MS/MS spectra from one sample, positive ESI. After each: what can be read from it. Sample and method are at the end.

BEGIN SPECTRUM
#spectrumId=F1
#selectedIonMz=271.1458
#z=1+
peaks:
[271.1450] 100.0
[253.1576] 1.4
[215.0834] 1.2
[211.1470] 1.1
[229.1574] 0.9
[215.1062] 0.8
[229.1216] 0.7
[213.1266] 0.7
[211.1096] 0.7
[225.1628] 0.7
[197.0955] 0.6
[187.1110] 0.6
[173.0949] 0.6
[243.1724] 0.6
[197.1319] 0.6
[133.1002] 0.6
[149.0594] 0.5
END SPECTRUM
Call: Likely calcium adduct ion: CaC13H24N2Na+. Confidence 0.50. Observed at 9.7 min.

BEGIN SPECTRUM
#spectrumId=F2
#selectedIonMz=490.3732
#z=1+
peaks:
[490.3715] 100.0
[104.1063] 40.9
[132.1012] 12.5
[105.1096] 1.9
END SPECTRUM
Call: [M+H]+ of C26H51NO7; probably LDGCC 16:0, CCCCCCCCCCCCCCCC(=O)OCC(O)COC(OCC[N+](C)(C)C)C(=O)[O-] or a near isomer. Confidence 0.84. Observed at 9.2 min.
Fragment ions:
- m/z 104.1063 C5H14NO+
- m/z 132.1012 C6H14NO2+
- m/z 490.3715 C26H52NO7+ precursor
Candidates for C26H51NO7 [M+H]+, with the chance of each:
- LDGCC 16:0, CCCCCCCCCCCCCCCC(=O)OCC(O)COC(OCC[N+](C)(C)C)C(=O)[O-], p=0.84
- not listed, p=0.16

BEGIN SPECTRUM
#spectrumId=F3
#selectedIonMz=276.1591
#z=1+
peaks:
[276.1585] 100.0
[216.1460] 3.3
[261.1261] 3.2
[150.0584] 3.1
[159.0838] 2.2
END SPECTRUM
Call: Composition C16H22NO3+; not identified further. A better scan would help confirm this. Observed at 9.1 min.

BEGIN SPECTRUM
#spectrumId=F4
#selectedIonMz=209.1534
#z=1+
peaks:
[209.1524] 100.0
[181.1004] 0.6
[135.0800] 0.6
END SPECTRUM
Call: Composition C13H21O2+; not identified further. A better scan would help confirm this. Observed at 9.3 min.

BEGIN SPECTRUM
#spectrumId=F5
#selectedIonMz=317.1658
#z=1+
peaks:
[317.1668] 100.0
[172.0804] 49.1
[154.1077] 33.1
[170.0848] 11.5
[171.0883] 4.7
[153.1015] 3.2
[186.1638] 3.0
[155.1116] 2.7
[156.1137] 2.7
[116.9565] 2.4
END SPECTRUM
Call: Small ions: 154.1077 C6H12N5+, 153.1015 C8H13N2O+. Observed at 9.3 min.

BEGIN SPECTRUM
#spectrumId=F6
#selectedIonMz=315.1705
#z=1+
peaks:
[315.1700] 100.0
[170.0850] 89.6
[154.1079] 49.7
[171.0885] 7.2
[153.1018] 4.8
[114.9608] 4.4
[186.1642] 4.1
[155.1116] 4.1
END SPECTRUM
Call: Small ions: 154.1079 C6H12N5+, 153.1018 C8H13N2O+. Observed at 9.3 min.

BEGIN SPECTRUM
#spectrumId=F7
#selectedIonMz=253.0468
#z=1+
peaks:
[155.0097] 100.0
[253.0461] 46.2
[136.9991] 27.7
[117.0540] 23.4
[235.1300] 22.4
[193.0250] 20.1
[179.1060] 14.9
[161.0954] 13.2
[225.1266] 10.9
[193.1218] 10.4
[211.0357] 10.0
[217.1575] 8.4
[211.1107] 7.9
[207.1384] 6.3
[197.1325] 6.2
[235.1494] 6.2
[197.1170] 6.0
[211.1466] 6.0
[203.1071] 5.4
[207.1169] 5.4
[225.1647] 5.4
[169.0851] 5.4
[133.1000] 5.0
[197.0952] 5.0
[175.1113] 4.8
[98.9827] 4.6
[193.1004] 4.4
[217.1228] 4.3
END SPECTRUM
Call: Tentative formulas, best first: C8H14O7P+, score 0.18. Mass differences fit C2H4O2 to 193.0250. Small ions: 117.0540 C5H9O3+. Observed at 9.1 min.

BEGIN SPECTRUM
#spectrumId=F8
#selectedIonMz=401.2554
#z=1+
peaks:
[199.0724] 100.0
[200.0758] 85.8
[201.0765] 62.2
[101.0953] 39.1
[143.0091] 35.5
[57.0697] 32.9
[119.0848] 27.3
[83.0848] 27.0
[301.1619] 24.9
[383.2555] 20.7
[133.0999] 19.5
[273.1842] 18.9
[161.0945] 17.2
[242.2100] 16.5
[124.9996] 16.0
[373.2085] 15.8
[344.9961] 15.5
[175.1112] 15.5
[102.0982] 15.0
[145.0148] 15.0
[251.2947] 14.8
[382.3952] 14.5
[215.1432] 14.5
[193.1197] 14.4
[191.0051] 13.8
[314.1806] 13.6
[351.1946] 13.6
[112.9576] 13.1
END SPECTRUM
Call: Small ions: 133.0999 C10H13+, 119.0848 C9H11+, 101.0953 C6H13O+, 83.0848 C6H11+, 57.0697 C4H9+. Observed at 9.6 min.

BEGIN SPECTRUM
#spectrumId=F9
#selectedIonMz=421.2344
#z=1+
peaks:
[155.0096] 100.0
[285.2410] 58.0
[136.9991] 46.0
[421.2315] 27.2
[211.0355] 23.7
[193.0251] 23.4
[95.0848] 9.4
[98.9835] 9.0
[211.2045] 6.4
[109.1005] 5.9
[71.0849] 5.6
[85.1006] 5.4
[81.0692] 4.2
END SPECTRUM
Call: Likely the lipid LPG 14:0 (C20H41O9P, [M+H-2H2O]+). Confidence 0.75. Observed at 9.1 min.
Fragment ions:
- m/z 71.0849 C5H11+
- m/z 81.0692 C6H9+
- m/z 85.1006 C6H13+
- m/z 95.0848 C7H11+
- m/z 98.9835 H4O4P+
- m/z 109.1005 C8H13+
- m/z 136.9991 C3H6O4P+
- m/z 155.0096 C3H8O5P+
- m/z 193.0251 C6H10O5P+
- m/z 211.0355 C6H12O6P+
- m/z 211.2045 C14H27O+
- m/z 285.2410 C17H33O3+
- m/z 421.2315 C20H38O7P+ precursor

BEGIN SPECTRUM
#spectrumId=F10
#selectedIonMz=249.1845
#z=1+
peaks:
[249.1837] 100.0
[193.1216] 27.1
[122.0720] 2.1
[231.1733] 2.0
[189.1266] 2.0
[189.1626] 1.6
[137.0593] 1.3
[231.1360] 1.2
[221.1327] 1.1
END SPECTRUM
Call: Composition C16H25O2+; not identified further. A better scan would help confirm this. Confidence 0.97. Observed at 9.4 min.
Fragment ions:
- m/z 137.0593 C8H9O2+
- m/z 189.1266 C13H17O+
- m/z 189.1626 C14H21+
- m/z 193.1216 C12H17O2+
- m/z 231.1733 C16H23O+
- m/z 249.1837 C16H25O2+ precursor

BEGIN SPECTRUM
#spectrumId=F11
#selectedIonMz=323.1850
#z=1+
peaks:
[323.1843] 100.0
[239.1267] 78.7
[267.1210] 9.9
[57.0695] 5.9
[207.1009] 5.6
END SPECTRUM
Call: Best ion formula, uncertain: C18H27O5+. Confidence 0.80. Observed at 9.7 min.
Fragment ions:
- m/z 57.0695 C4H9+
- m/z 207.1009 C12H15O3+
- m/z 239.1267 C13H19O4+
- m/z 267.1210 C14H19O5+
- m/z 323.1843 C18H27O5+ precursor
Candidates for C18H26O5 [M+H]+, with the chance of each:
- C=C1CC2(COC(=O)C(C)(C)C)CC1C(=O)CC2CC(=O)OC, p=0.06
- COC(=O)CCCC=CCC1=CC(OC2CCCCO2)CC1=O, p=0.04
- not listed, p=0.90

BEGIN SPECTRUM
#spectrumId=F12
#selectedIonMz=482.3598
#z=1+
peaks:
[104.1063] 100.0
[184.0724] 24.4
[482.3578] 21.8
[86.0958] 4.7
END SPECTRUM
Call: Likely the lipid LPC O-16:0 (C24H52NO6P, [M+H]+). Confidence 0.84. Observed at 9.5 min.
Fragment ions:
- m/z 86.0958 C5H12N+
- m/z 104.1063 C5H14NO+
- m/z 184.0724 C5H15NO4P+
- m/z 482.3578 C24H53NO6P+ precursor

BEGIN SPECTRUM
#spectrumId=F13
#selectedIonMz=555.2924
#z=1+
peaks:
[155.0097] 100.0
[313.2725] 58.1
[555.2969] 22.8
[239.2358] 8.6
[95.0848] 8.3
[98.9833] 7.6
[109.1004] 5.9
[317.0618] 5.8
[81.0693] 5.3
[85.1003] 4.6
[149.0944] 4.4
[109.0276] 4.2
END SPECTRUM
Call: Likely the lipid LPI 16:0 (C25H49O12P, [M+H-H2O]+). Confidence 0.81. Observed at 9.5 min.
Fragment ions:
- m/z 81.0693 C6H9+
- m/z 85.1003 C6H13+
- m/z 95.0848 C7H11+
- m/z 98.9833 H4O4P+
- m/z 109.0276 C6H5O2+
- m/z 109.1004 C8H13+
- m/z 149.0944 C10H13O+
- m/z 155.0097 C3H8O5P+
- m/z 239.2358 C16H31O+
- m/z 313.2725 C19H37O3+
- m/z 317.0618 C9H18O10P+

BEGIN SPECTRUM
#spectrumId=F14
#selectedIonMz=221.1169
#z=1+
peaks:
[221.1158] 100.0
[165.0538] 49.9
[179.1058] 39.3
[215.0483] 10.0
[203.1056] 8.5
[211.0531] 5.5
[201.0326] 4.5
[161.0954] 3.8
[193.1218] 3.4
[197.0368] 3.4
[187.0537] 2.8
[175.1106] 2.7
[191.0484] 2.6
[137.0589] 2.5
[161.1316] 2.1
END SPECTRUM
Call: Ion C13H17O3+, likely [M+H]+ of C13H16O3; structure open. Confidence 0.77. Observed at 9.4 min.
Fragment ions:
- m/z 137.0589 C8H9O2+
- m/z 161.0954 C11H13O+
- m/z 165.0538 C9H9O3+
- m/z 175.1106 C12H15O+
- m/z 179.1058 C11H15O2+
- m/z 193.1218 C12H17O2+
- m/z 203.1056 C13H15O2+
- m/z 221.1158 C13H17O3+ precursor

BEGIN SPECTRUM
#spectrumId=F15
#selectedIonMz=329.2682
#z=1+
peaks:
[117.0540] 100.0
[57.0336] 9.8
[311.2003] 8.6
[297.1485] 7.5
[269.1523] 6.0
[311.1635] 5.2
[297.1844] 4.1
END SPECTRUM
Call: Best ion formula, uncertain: C19H37O4+. Confidence 0.63. Observed at 9.0 min.
Fragment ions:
- m/z 57.0336 C3H5O+
- m/z 117.0540 C5H9O3+

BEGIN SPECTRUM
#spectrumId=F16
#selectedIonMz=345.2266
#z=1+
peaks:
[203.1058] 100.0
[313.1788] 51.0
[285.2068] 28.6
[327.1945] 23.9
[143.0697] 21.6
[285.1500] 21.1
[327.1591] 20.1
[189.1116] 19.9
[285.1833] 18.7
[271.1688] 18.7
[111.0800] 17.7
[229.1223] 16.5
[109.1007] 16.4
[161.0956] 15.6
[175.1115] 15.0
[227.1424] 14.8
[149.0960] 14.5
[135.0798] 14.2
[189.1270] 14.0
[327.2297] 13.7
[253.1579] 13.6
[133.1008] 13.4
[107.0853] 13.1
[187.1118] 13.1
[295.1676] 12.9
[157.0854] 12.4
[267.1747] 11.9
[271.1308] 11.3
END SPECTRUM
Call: Best ion formula, uncertain: C18H33O6+. Another ion of the same compound would help confirm this. Observed at 9.5 min.

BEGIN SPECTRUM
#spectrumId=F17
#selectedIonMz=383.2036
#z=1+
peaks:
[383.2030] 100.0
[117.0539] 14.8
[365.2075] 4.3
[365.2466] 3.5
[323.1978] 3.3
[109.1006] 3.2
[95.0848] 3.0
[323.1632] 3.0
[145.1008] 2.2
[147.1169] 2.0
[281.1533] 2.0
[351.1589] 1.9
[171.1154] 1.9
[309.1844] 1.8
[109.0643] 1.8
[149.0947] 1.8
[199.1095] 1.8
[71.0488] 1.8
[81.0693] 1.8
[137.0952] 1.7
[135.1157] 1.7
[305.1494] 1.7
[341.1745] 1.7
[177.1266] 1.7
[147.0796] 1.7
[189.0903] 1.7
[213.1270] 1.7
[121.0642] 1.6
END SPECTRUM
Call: Small ions: 171.1154 C13H15+, 145.1008 C11H13+, 137.0952 C9H13O+, 135.1157 C10H15+, 121.0642 C8H9O+, 117.0539 C5H9O3+, 109.1006 C8H13+, 109.0643 C7H9O+, 95.0848 C7H11+, 81.0693 C6H9+, 71.0488 C4H7O+. Observed at 9.3 min.

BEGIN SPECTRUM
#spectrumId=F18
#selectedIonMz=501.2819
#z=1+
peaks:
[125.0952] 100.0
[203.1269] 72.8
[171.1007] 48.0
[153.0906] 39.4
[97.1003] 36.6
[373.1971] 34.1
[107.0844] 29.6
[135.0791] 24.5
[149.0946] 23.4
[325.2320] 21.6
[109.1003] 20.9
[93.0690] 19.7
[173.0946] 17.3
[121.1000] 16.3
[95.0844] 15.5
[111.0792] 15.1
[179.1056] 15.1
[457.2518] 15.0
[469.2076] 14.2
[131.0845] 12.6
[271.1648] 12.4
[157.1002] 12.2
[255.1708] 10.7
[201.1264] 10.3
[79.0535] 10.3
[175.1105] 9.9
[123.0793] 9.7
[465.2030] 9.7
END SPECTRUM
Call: Best ion formula, uncertain: C27H42NaO7+. A better scan would help confirm this. Confidence 0.80. Observed at 9.0 min.
Fragment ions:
- m/z 79.0535 C6H7+
- m/z 93.0690 C7H9+
- m/z 95.0844 C7H11+
- m/z 97.1003 C7H13+
- m/z 107.0844 C8H11+
- m/z 109.1003 C8H13+
- m/z 111.0792 C7H11O+
- m/z 121.1000 C9H13+
- m/z 123.0793 C8H11O+
- m/z 125.0952 C8H13O+
- m/z 131.0845 C10H11+
- m/z 135.0791 C9H11O+
- m/z 149.0946 C10H13O+
- m/z 153.0906 C9H13O2+
- m/z 157.1002 C12H13+
- m/z 171.1007 C9H15O3+
- m/z 173.0946 C12H13O+
- m/z 175.1105 C12H15O+
- m/z 179.1056 C11H15O2+
- m/z 201.1264 C14H17O+
- m/z 203.1269 C10H19O4+
- m/z 255.1708 C16H24NaO+
- m/z 271.1648 C16H24NaO2+
- m/z 325.2320 C17H34NaO4+
- m/z 373.1971 C20H30NaO5+
- m/z 457.2518 C25H38NaO6+

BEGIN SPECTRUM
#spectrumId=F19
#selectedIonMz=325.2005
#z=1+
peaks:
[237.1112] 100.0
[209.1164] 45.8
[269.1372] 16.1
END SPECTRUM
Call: Ion C18H29O5+, likely [M+H]+ of C18H28O5; structure open. Confidence 0.82. Observed at 9.1 min.
Fragment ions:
- m/z 209.1164 C12H17O3+
- m/z 237.1112 C13H17O4+
- m/z 269.1372 C14H21O5+

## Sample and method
Source given for the study: environmental samples
Instrument: LTQ Orbitrap Elite
Method: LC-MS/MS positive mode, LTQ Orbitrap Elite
Site: Imperial Beach
Extract: PPL solid-phase extraction
Setting: pier ocean water
Latitude and longitude as deposited: 32.58 N, 117.14 W
Material: seawater or river water
Data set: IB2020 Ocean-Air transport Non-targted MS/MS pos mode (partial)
